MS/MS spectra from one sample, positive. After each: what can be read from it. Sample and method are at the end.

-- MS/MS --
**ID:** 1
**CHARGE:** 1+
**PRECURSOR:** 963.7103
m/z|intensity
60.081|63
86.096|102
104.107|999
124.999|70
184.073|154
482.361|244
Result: Tentative composition C48H105N2O12P2+. (p = 0.89). Elutes at 810 s.
Peak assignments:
  60.081 = C3H10N+
  86.096 = C5H12N+
  104.107 = C5H14NO+
  124.999 = C2H6O4P+
  482.361 = C31H48NO3+

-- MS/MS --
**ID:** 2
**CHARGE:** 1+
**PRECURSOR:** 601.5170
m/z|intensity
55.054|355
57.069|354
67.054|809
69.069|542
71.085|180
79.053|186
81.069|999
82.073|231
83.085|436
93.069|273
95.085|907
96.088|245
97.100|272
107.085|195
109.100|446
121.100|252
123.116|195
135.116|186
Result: Ion C39H69O4+, likely [M+H-H2O]+ of C39H70O5; structure open. (p = 0.89). Elutes at 810 s.
Peak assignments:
  55.054 = C4H7+
  57.069 = C4H9+
  67.054 = C5H7+
  69.069 = C5H9+
  71.085 = C5H11+
  79.053 = C6H7+
  81.069 = C6H9+
  83.085 = C6H11+
  93.069 = C7H9+
  95.085 = C7H11+
  97.100 = C7H13+
  107.085 = C8H11+
  109.100 = C8H13+
  121.100 = C9H13+
  123.116 = C9H15+
  135.116 = C10H15+

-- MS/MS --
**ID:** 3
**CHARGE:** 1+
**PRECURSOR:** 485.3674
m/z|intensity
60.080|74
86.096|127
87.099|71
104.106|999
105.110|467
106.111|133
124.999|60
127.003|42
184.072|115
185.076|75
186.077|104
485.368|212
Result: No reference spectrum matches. Formula: undetermined. Small ions: 104.106 C5H14NO+, 86.096 C5H12N+, 60.080 C3H10N+. Often a marker: 104.106 (choline); isomers are possible. Elutes at 810 s.

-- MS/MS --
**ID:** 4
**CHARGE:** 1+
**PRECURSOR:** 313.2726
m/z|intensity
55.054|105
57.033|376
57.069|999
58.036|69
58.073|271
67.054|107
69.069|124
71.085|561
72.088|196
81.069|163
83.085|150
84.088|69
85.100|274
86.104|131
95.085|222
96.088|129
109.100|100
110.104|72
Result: Tentatively the lipid MG 16:0 (C19H38O4, [M+H-H2O]+). (p = 0.50). Elutes at 810 s.
Peak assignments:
  55.054 = C4H7+
  57.033 = C3H5O+
  57.069 = C4H9+
  67.054 = C5H7+
  69.069 = C5H9+
  71.085 = C5H11+
  81.069 = C6H9+
  83.085 = C6H11+
  85.100 = C6H13+
  95.085 = C7H11+
  109.100 = C8H13+

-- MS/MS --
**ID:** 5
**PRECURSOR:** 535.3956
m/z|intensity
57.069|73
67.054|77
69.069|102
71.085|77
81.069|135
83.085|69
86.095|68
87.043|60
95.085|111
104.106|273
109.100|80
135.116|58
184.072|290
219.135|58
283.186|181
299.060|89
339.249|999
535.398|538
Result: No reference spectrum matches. Formula: undetermined. Small ions: 135.116 C10H15+, 109.100 C8H13+, 104.106 C5H14NO+, 95.085 C7H11+, 87.043 C4H7O2+, 86.095 C5H12N+, 83.085 C6H11+, 81.069 C6H9+, 71.085 C5H11+, 69.069 C5H9+, 67.054 C5H7+, 57.069 C4H9+. Often a marker: 104.106 (choline); isomers are possible. Elutes at 810 s.

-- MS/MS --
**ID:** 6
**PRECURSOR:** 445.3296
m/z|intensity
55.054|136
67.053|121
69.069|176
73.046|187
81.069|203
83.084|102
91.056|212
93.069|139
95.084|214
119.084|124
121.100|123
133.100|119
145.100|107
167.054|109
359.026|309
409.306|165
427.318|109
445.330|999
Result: Tentative composition C28H45O4+. (p = 0.69). Elutes at 812 s.
Peak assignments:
  55.054 = C4H7+
  67.053 = C5H7+
  69.069 = C5H9+
  81.069 = C6H9+
  83.084 = C6H11+
  93.069 = C7H9+
  95.084 = C7H11+
  119.084 = C9H11+
  121.100 = C9H13+
  133.100 = C10H13+
  145.100 = C11H13+
  409.306 = C28H41O2+ loss of 2 H2O
  427.318 = C28H43O3+ loss of H2O
  445.330 = C28H45O4+ precursor

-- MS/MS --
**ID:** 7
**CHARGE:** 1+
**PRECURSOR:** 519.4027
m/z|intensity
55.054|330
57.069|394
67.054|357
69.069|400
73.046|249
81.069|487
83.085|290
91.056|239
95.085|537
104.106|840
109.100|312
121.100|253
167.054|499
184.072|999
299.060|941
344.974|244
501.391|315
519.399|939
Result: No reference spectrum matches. Formula: undetermined. Precursor loses H2O to 501.391. Small ions: 121.100 C9H13+, 109.100 C8H13+, 104.106 C5H14NO+, 95.085 C7H11+, 83.085 C6H11+, 81.069 C6H9+, 69.069 C5H9+, 67.054 C5H7+, 57.069 C4H9+, 55.054 C4H7+. Often a marker: 104.106 (choline); isomers are possible. Elutes at 812 s.

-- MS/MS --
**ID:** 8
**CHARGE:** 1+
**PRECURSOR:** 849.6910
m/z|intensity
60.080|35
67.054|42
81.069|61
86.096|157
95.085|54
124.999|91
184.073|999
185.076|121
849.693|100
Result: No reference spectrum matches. Formula: undetermined. Small ions: 95.085 C7H11+, 86.096 C5H12N+, 81.069 C6H9+. Elutes at 813 s.

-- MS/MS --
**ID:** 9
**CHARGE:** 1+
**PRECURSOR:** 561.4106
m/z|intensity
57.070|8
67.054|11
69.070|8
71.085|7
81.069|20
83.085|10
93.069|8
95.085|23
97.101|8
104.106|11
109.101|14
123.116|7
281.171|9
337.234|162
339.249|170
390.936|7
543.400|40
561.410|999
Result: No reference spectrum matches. Formula: undetermined. Small ions: 109.101 C8H13+, 104.106 C5H14NO+, 95.085 C7H11+, 83.085 C6H11+, 81.069 C6H9+, 67.054 C5H7+. Elutes at 813 s.

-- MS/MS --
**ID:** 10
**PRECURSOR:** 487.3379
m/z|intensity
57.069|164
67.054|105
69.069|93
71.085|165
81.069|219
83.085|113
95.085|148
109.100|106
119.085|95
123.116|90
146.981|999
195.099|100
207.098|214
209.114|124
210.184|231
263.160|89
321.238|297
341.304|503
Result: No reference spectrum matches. Formula: undetermined. Small ions: 123.116 C9H15+, 119.085 C9H11+, 109.100 C8H13+, 95.085 C7H11+, 83.085 C6H11+, 81.069 C6H9+, 71.085 C5H11+, 69.069 C5H9+, 67.054 C5H7+, 57.069 C4H9+. Elutes at 814 s.

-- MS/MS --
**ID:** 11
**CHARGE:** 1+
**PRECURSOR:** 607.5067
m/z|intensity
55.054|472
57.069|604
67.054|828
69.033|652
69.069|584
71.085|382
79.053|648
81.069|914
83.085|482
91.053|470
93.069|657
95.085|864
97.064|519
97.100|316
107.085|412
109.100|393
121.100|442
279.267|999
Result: Tentative composition C41H67O3+. Elutes at 814 s.
Peak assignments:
  55.054 = C4H7+
  57.069 = C4H9+
  67.054 = C5H7+
  69.033 = C4H5O+
  69.069 = C5H9+
  71.085 = C5H11+
  79.053 = C6H7+
  81.069 = C6H9+
  83.085 = C6H11+
  91.053 = C7H7+
  93.069 = C7H9+
  95.085 = C7H11+
  97.064 = C6H9O+
  97.100 = C7H13+
  107.085 = C8H11+
  109.100 = C8H13+
  121.100 = C9H13+
  279.267 = C19H35O+

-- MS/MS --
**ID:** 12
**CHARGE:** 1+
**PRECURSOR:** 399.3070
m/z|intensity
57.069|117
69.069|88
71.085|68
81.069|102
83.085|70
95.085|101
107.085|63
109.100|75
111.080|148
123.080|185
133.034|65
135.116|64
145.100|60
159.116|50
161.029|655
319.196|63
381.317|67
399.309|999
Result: Tentative composition C23H43O5+. (p = 0.61). Elutes at 815 s.
Peak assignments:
  57.069 = C4H9+
  69.069 = C5H9+
  71.085 = C5H11+
  81.069 = C6H9+
  83.085 = C6H11+
  95.085 = C7H11+
  107.085 = C8H11+
  109.100 = C8H13+
  111.080 = C7H11O+
  123.080 = C8H11O+
  135.116 = C10H15+
  145.100 = C11H13+
  159.116 = C12H15+
  399.309 = C23H43O5+ precursor

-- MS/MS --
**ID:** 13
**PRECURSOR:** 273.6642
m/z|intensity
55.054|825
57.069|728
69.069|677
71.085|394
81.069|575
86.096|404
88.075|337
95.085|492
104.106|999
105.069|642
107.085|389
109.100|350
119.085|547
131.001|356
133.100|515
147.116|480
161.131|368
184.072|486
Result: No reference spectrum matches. Formula: undetermined. Small ions: 71.085 C5H11+, 69.069 C5H9+, 57.069 C4H9+, 55.054 C4H7+. Elutes at 816 s.

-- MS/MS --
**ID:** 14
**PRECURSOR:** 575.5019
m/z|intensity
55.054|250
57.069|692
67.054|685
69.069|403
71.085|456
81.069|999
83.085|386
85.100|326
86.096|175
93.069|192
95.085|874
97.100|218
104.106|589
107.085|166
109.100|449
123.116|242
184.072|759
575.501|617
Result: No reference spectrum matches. Formula: undetermined. Small ions: 123.116 C9H15+, 109.100 C8H13+, 107.085 C8H11+, 104.106 C5H14NO+, 97.100 C7H13+, 95.085 C7H11+, 93.069 C7H9+, 86.096 C5H12N+, 85.100 C6H13+, 83.085 C6H11+, 81.069 C6H9+, 71.085 C5H11+, 69.069 C5H9+, 67.054 C5H7+, 57.069 C4H9+, 55.054 C4H7+. Often a marker: 104.106 (choline); isomers are possible. Elutes at 817 s.

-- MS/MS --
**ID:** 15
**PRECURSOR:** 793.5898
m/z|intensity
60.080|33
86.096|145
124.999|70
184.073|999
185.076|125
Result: Tentatively the lipid PC O-38:6 (C46H82NO7P, [M+H]+). The selected precursor is its M+1 isotope peak. (p = 0.69). Elutes at 817 s.

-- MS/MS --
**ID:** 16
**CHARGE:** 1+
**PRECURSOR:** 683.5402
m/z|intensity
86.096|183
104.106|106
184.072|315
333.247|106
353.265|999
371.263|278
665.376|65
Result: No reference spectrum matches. Formula: undetermined. Small ions: 104.106 C5H14NO+, 86.096 C5H12N+. Elutes at 817 s.

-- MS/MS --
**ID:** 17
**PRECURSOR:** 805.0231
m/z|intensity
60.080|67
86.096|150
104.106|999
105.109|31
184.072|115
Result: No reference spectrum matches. Formula: undetermined. Small ions: 104.106 C5H14NO+, 86.096 C5H12N+, 60.080 C3H10N+. Often a marker: 104.106 (choline); isomers are possible. Elutes at 820 s.

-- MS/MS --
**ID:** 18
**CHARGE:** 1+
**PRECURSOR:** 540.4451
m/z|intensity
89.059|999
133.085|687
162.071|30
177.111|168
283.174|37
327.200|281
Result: [M+NH4]+ of C28H58O8; a weak lead is CCCCCCCCCCCCCCOCCOCCOCCOCCOCCOCCOCCO or something close to it. (p = 0.60). Elutes at 821 s.
Peak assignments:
  327.200 = C14H31O8+
Ranked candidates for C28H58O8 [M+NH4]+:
  CCCCCCCCCCCCCCOCCOCCOCCOCCOCCOCCOCCO (0.60)
  other (0.40)

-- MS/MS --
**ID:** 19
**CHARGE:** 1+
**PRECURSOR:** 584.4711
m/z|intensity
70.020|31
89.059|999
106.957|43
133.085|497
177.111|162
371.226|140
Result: [M+NH4]+ of C30H62O9; a weak lead is CCCCCCCCCCCCCCOCCOCCOCCOCCOCCOCCOCCOCCO or something close to it. Likely class: Organooxygen compounds. (p = 0.60). Elutes at 822 s.
Peak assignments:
  89.059 = C4H9O2+
  133.085 = C6H13O3+
  177.111 = C8H17O4+
  371.226 = C16H35O9+
Ranked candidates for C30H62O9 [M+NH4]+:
  CCCCCCCCCCCCCCOCCOCCOCCOCCOCCOCCOCCOCCO (0.60)
  other (0.40)

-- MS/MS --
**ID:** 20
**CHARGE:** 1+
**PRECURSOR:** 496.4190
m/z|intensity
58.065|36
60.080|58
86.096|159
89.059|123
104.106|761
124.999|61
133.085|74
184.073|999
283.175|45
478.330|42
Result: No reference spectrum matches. Formula: undetermined. Small ions: 133.085 C6H13O3+, 104.106 C5H14NO+, 89.059 C4H9O2+, 86.096 C5H12N+, 60.080 C3H10N+. Often a marker: 104.106 (choline); isomers are possible. Elutes at 822 s.

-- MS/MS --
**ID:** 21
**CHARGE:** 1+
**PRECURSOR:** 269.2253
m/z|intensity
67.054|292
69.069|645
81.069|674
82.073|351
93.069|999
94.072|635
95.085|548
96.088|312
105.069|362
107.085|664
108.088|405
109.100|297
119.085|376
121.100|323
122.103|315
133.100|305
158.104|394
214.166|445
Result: Tentative composition C20H29+. (p = 0.59). Elutes at 823 s.
Peak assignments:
  67.054 = C5H7+
  69.069 = C5H9+
  81.069 = C6H9+ loss of C14H20
  93.069 = C7H9+ loss of C13H20
  95.085 = C7H11+ loss of C13H18
  105.069 = C8H9+ loss of C12H20
  107.085 = C8H11+ loss of C12H18
  109.100 = C8H13+ loss of C12H16
  119.085 = C9H11+ loss of C11H18
  121.100 = C9H13+ loss of C11H16
  133.100 = C10H13+ loss of C10H16

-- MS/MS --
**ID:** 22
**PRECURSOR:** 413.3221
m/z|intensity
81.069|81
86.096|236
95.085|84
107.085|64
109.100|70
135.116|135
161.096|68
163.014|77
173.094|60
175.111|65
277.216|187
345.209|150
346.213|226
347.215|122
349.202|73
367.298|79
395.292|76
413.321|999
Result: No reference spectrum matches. Formula: undetermined. Small ions: 135.116 C10H15+, 109.100 C8H13+, 107.085 C8H11+, 95.085 C7H11+, 86.096 C5H12N+, 81.069 C6H9+. Elutes at 823 s.

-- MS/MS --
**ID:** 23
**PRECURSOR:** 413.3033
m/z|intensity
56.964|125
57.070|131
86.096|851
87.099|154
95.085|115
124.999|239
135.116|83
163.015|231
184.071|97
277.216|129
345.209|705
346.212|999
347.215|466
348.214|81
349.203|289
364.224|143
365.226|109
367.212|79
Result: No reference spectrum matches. Formula: undetermined. Small ions: 135.116 C10H15+, 95.085 C7H11+, 86.096 C5H12N+, 57.070 C4H9+. Elutes at 824 s.

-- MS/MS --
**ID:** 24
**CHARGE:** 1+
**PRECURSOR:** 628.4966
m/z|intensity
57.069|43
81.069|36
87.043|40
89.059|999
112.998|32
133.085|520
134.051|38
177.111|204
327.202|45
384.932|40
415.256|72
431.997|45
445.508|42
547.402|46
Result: [M+NH4]+ of C32H66O10; a weak lead is CCCCCCCCCCCCCCOCCOCCOCCOCCOCCOCCOCCOCCOCCO or something close to it. (p = 0.65). Elutes at 826 s.
Peak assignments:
  57.069 = C4H9+
  87.043 = C4H7O2+
  89.059 = C4H9O2+
  133.085 = C6H13O3+
  177.111 = C8H17O4+
Ranked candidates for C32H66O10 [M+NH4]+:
  CCCCCCCCCCCCCCOCCOCCOCCOCCOCCOCCOCCOCCOCCO (0.65)
  other (0.35)

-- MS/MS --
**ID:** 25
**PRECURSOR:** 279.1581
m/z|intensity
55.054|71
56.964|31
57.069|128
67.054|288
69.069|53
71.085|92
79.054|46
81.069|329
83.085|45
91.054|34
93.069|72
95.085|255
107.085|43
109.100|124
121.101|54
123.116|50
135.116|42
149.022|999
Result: Ion C16H23O4+, likely [M+H]+ of C16H22O4; structure open. Likely class: Benzene and substituted derivatives. (p = 1.00). Elutes at 827 s.
Peak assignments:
  55.054 = C4H7+
  57.069 = C4H9+
  67.054 = C5H7+
  69.069 = C5H9+
  71.085 = C5H11+
  79.054 = C6H7+
  81.069 = C6H9+ loss of C10H14O4
  83.085 = C6H11+ loss of C10H12O4
  93.069 = C7H9+ loss of C9H14O4
  95.085 = C7H11+ loss of C9H12O4
  107.085 = C8H11+ loss of C8H12O4
  109.100 = C8H13+ loss of C8H10O4
  121.101 = C9H13+ loss of C7H10O4
  123.116 = C9H15+ loss of C7H8O4
  135.116 = C10H15+ loss of C6H8O4
  149.022 = C8H5O3+ loss of C8H18O
Ranked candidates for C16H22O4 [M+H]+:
  Dibutyl phthalate, CCCCOC(=O)c1ccccc1C(=O)OCCCC (0.30)
  Diisobutyl phthalate, CC(C)COC(=O)c1ccccc1C(=O)OCC(C)C (0.06)
  other (0.64)

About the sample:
Species: Homo sapiens
Instrument: Orbitrap Fusion Lumos
Study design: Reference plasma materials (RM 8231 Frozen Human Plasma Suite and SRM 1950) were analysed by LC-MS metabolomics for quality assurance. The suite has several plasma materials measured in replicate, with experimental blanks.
Method: C18 HSS T3, positive mode
Group: suite 3 material B
Extract: cold ethanol protein precipitation
Material: plasma (NIST RM 8231 suite)
Data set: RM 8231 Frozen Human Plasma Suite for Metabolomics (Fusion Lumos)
